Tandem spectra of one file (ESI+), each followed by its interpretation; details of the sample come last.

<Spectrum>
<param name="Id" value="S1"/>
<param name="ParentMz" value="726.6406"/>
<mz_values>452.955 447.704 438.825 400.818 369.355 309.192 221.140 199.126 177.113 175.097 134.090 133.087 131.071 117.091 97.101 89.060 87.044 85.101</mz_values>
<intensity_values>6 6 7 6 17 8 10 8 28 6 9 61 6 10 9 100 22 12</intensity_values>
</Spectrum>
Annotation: Small ions: 89.060 C4H9O2+, 87.044 C4H7O2+, 85.101 C6H13+. Commonly read as 89.060 (polyethylene glycol unit), though other structures fit. The spectrum may be mixed. Eluted at 619 s. Energy setting: 35.

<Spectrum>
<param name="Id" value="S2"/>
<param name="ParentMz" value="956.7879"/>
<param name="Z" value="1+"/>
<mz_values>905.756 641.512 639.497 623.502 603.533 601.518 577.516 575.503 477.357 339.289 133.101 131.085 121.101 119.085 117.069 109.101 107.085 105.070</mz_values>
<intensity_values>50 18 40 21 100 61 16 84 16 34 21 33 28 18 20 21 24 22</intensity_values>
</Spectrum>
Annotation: Ion formula probably C57H107NNaO8+. Another ion of the same compound would help confirm this. Eluted at 619 s. Energy setting: 35.

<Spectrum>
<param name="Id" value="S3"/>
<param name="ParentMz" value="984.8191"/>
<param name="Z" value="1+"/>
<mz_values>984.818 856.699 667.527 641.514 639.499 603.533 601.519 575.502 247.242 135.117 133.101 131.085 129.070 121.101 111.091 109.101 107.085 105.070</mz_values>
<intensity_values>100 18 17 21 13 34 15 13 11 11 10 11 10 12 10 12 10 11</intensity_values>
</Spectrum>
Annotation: Small ions: 135.117 C10H15+, 121.101 C9H13+, 109.101 C8H13+. Eluted at 620 s. Energy setting: 35.

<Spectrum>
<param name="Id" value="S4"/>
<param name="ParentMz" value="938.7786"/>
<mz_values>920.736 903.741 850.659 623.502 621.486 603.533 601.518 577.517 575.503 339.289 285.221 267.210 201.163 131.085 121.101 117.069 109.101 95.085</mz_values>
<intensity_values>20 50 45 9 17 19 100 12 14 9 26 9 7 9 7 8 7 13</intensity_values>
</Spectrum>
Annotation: Losses from the precursor: H2O + NH3 to 903.741. Ion formula probably C57H105NNaO7+. Another ion of the same compound would help confirm this. Eluted at 620 s. Energy setting: 35.

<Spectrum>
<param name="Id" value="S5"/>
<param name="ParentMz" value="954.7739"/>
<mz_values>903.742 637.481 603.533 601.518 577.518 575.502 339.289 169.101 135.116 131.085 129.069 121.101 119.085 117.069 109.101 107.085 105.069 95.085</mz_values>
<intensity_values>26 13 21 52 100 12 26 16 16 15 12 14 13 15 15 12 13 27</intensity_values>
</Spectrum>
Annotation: Ion formula probably C57H105NNaO8+. Another ion of the same compound would help confirm this. Eluted at 620 s. Energy setting: 35.

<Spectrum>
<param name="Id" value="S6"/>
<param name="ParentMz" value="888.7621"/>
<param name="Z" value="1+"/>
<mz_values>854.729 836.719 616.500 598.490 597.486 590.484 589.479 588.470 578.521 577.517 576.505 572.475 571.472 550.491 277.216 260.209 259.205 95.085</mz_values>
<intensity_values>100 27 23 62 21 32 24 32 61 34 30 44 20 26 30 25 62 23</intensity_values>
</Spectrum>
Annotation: Assigned ions: 589.479 C37H65O5+, 577.517 C37H69O4+, 571.472 C37H63O4+, 277.216 C18H29O2+, 259.205 C18H27O+, 95.085 C7H11+. The ion is C55H102NO7+. Eluted at 620 s. Energy setting: 35.

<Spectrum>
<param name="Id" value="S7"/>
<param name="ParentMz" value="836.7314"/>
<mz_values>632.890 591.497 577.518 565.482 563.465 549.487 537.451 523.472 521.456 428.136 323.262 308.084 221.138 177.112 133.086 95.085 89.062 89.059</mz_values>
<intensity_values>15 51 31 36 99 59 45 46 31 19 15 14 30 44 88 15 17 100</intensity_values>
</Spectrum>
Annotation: Ion formula probably C51H98NO7+. The spectrum may be mixed. Eluted at 621 s. Energy setting: 35.

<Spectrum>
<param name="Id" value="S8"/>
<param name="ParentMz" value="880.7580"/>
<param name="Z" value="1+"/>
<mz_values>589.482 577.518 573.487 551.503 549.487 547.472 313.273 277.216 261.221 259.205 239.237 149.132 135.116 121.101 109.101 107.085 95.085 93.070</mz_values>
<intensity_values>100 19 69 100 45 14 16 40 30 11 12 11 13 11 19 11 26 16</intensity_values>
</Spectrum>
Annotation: Assigned ions: 551.503 C35H67O4+, 549.487 C35H65O4+, 277.216 C18H29O2+. Ion formula probably C53H102NO8+. Eluted at 621 s. Energy setting: 35.

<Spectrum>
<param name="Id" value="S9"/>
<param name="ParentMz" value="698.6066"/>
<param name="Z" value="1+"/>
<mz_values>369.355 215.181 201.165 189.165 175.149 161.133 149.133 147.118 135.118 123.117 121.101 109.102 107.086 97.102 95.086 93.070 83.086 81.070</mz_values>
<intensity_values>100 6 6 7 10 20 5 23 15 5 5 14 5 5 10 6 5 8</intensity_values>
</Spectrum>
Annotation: Small ions: 93.070 C7H9+, 83.086 C6H11+, 81.070 C6H9+. Eluted at 621 s. Energy setting: 35.

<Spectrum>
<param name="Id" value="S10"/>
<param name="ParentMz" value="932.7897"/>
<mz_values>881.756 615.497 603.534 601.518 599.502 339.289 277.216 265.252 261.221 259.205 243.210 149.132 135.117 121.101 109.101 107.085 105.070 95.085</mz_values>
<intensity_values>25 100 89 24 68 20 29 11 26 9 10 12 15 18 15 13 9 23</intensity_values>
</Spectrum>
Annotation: Assigned ions: 615.497 C39H67O5+, 603.534 C39H71O4+, 601.518 C39H69O4+, 599.502 C39H67O4+, 277.216 C18H29O2+, 261.221 C18H29O+. Likely formula C57H102O8 ([M+NH4]+, ion C57H106NO8+). Eluted at 621 s. Energy setting: 35.

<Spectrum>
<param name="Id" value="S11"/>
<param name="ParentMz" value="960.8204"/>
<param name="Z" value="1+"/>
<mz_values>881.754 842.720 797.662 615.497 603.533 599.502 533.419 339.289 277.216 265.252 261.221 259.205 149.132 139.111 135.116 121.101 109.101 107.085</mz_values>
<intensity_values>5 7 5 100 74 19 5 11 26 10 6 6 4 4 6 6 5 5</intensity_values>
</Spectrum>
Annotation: Peaks explained: 615.497 C39H67O5+, 603.533 C39H71O4+, 599.502 C39H67O4+, 339.289 C21H39O3+, 277.216 C18H29O2+, 265.252 C18H33O+. Ion formula probably C59H110NO8+. Eluted at 622 s. Energy setting: 35.

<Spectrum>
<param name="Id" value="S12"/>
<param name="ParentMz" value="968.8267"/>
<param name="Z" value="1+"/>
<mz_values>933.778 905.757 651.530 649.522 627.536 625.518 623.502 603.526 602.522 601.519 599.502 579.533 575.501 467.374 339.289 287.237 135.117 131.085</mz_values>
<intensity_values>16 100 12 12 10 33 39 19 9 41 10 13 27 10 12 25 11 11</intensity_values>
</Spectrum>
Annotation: Small ions: 135.117 C10H15+, 131.085 C10H11+. Eluted at 622 s. Energy setting: 35.

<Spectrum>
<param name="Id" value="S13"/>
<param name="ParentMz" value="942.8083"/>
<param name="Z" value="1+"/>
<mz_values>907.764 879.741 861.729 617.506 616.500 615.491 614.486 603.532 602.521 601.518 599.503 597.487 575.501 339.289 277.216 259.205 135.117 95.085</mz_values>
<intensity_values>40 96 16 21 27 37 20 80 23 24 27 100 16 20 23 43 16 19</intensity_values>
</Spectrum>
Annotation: Likely formula C59H104O7 ([M+NH4]+, ion C59H108NO7+). A better scan would help confirm this. Eluted at 622 s. Energy setting: 35.

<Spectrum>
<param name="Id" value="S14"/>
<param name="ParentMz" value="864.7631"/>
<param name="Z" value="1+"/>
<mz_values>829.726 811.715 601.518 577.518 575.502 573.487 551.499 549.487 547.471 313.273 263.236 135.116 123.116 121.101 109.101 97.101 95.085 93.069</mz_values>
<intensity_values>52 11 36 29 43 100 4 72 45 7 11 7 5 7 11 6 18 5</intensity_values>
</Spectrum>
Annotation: Losses from the precursor: H2O + NH3 to 829.726. The ion is C53H102NO7+. Eluted at 622 s. Energy setting: 35.

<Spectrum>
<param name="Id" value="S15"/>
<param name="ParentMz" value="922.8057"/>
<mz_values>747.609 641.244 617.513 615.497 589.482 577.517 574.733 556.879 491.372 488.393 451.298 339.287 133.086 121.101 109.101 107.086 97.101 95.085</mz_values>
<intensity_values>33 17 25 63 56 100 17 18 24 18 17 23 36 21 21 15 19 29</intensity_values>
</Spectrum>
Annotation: Small ions: 121.101 C9H13+, 109.101 C8H13+, 95.085 C7H11+. The spectrum may be mixed. Eluted at 623 s. Energy setting: 35.

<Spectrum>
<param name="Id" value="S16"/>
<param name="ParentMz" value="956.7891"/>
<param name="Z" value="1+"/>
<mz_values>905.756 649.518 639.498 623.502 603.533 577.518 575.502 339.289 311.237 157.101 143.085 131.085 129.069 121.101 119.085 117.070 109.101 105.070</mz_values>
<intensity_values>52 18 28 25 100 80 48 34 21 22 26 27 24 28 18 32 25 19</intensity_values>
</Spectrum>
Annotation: Ion formula probably C57H107NNaO8+. Another ion of the same compound would help confirm this. Eluted at 624 s. Energy setting: 35.

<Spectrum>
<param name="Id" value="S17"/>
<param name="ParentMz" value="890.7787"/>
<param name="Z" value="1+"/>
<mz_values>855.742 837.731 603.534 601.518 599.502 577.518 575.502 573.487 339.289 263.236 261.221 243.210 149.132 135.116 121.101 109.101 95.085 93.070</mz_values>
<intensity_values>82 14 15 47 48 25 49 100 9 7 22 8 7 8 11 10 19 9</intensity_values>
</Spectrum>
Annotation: Losses from the precursor: H2O + NH3 to 855.742. Fragment formulas: 855.742 C55H99O6+, 601.518 C39H69O4+, 575.502 C37H67O4+, 573.487 C37H65O4+. Likely formula C55H100O7 ([M+NH4]+, ion C55H104NO7+). Class: Glycerolipids. Eluted at 624 s. Energy setting: 35.

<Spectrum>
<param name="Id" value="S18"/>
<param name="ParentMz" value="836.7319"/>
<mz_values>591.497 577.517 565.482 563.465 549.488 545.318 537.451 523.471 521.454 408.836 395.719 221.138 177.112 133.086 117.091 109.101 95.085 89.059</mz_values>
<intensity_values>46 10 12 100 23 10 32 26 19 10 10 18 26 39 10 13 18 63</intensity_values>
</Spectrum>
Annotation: Assigned ions: 591.497 C37H67O5+, 563.465 C35H63O5+, 537.451 C33H61O5+, 523.471 C33H63O4+. Ion formula probably C51H98NO7+. The spectrum may be mixed. Eluted at 624 s. Energy setting: 35.

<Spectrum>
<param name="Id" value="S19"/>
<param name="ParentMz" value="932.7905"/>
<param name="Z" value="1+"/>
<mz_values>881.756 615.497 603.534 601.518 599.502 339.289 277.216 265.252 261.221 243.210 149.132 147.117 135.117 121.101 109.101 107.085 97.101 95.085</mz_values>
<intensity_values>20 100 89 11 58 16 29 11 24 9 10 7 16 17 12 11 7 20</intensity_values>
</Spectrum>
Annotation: Fragments: 615.497 C39H67O5+, 603.534 C39H71O4+. Likely formula C57H102O8 ([M+NH4]+, ion C57H106NO8+). Eluted at 624 s. Energy setting: 35.

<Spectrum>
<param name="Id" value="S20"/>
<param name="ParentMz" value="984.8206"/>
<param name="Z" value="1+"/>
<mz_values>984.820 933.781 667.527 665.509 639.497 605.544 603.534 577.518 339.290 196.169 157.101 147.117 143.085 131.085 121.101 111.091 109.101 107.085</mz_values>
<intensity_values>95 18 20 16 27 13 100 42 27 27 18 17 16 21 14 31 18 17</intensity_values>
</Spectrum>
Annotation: Small ions: 157.101 C12H13+, 131.085 C10H11+, 111.091 C6H11N2+. Eluted at 625 s. Energy setting: 35.

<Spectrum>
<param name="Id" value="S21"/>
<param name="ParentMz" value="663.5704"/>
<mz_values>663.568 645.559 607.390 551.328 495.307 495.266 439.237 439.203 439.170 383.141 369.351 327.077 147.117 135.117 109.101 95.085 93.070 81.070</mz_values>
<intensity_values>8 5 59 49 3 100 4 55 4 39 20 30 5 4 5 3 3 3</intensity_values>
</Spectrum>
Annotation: The ion is C45H75O3+. A better scan would help confirm this. Much of the strong signal is not assigned to this ion. The spectrum may be mixed. Eluted at 625 s. Energy setting: 35.

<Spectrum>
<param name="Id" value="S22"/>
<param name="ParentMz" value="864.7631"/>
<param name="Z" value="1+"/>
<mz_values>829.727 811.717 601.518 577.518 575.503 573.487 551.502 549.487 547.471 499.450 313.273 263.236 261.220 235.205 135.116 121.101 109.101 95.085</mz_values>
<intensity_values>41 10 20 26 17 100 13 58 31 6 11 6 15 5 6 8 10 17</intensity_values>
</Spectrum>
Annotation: Losses from the precursor: H2O + NH3 to 829.727. Fragment formulas: 829.727 C53H97O6+, 577.518 C37H69O4+, 575.503 C37H67O4+, 549.487 C35H65O4+, 547.471 C35H63O4+, 95.085 C7H11+. The ion is C53H102NO7+. Eluted at 626 s. Energy setting: 35.

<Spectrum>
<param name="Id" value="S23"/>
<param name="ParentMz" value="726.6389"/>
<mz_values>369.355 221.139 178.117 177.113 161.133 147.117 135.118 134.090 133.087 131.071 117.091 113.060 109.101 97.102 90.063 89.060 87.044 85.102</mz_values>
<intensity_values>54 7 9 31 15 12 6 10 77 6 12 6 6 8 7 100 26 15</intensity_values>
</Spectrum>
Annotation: Small ions: 117.091 C6H13O2+, 89.060 C4H9O2+, 87.044 C4H7O2+. Commonly read as 89.060 (polyethylene glycol unit), though other structures fit. The spectrum may be mixed. Eluted at 626 s. Energy setting: 35.

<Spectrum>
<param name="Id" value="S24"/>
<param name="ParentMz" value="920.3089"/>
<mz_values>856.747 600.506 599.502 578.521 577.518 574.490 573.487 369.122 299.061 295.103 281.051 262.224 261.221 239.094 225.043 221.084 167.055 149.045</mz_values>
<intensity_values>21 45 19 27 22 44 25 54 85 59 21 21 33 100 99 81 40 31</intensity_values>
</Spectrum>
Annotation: Not annotated. The spectrum may be mixed. Eluted at 626 s. Energy setting: 35.

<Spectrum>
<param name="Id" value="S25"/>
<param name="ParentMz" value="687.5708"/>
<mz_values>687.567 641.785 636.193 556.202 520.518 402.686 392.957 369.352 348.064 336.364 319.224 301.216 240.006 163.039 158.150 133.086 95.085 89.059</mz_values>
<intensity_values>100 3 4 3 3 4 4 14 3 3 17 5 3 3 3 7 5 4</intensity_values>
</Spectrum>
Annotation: Ion formula probably C45H76NaO3+. A better scan would help confirm this. Eluted at 626 s. Energy setting: 35.

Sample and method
Sample origin: Homo sapiens
Acquired on: Obitrap ID-X Tribrid
This injection: clinical group: deceased body donor; method: reversed-phase C18, positive ESI, lipidomics; time: 2-10 days (fresh, pre-placement); decomposition stage: Fresh; material: tibial bone
Data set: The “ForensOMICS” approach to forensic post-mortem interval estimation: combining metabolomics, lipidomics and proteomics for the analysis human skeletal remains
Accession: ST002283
